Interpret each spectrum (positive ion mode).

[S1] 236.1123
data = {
    57.034: (7, "C3H5O+ (loss of C6H13NO5)"),
    59.050: (8, "C3H7O+ (loss of C6H11NO5)"),
    65.092: 5,
    72.920: 8,
    81.070: (8, "C6H9+ (loss of C3H9NO6)"),
    89.060: (11, "C4H9O2+ (loss of C5H9NO4)"),
    89.891: 7,
    90.025: 5,
    95.086: (11, "C7H11+ (loss of C2H7NO6)"),
    101.060: (9, "C5H9O2+ (loss of C4H9NO4)"),
    109.101: (10, "C8H13+ (loss of CH5NO6)"),
    113.964: 9,
    159.065: (100, "C7H11O4+ (loss of C2H7NO2)"),
    163.149: 8,
    175.148: 13,
    177.165: 8,
    191.179: 11,
    207.030: 10,
    217.194: 43,
    218.110: 8,
    218.198: 7
}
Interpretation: [M+NH4]+ of C9H14O6; best candidate, uncertain: triacetin, CC(=O)OCC(COC(C)=O)OC(C)=O. Estimated probability 0.52. Retention 200 s.
Chance of each structure for C9H14O6 [M+NH4]+: triacetin, CC(=O)OCC(COC(C)=O)OC(C)=O, p=52%; 1,1-diacetyloxypropan-2-yl acetate, CC(=O)OC(C)C(OC(C)=O)OC(C)=O, p=15%; none of these, p=33%

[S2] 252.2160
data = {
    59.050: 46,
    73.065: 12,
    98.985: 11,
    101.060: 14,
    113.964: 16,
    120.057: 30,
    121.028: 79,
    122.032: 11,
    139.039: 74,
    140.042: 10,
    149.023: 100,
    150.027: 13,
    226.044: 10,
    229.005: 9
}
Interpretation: Best ion formula, uncertain: C12H30NO4+. This spectrum alone may not be enough to confirm it. Some main peaks are unassigned, so the spectrum may be mixed. Retention 203 s.

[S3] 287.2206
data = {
    63.000: 5,
    64.010: 3,
    69.070: (100, "C5H9+"),
    72.938: 4,
    90.948: 7,
    91.055: 4,
    95.049: (7, "C6H7O+ (loss of C10H24O3)"),
    98.984: 3,
    102.971: 3,
    102.978: 4,
    107.049: (23, "C7H7O+ (loss of C9H24O3)"),
    111.117: (89, "C8H15+ (loss of C8H16O4)"),
    113.964: 37,
    119.086: (90, "C9H11+ (loss of C7H20O4)"),
    125.000: 6,
    130.979: 7,
    131.975: 5,
    132.958: 8,
    135.080: (28, "C9H11O+ (loss of C7H20O3)"),
    148.075: 9,
    148.990: 4,
    155.974: 4,
    158.974: 18,
    160.954: 5,
    161.059: 8,
    181.990: 19,
    197.985: 18,
    202.964: 5
}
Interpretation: Likely 2,2,4-Trimethyl-1,3-pentadienol diisobutyrate, CC(C)C(=O)OCC(C)(C)C(OC(=O)C(C)C)C(C)C (C16H30O4, [M+H]+). Class: Carboxylic acids and derivatives. This scan alone may not settle the call. Estimated probability 0.88. Retention 200 s.
Chance of each structure for C16H30O4 [M+H]+: 2,2,4-Trimethyl-1,3-pentadienol diisobutyrate, CC(C)C(=O)OCC(C)(C)C(OC(=O)C(C)C)C(C)C, p=88%; none of these, p=12%

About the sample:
Listed for the study as a whole: Bacteria, Fungi
Instrument: Q Exactive Plus
Sample: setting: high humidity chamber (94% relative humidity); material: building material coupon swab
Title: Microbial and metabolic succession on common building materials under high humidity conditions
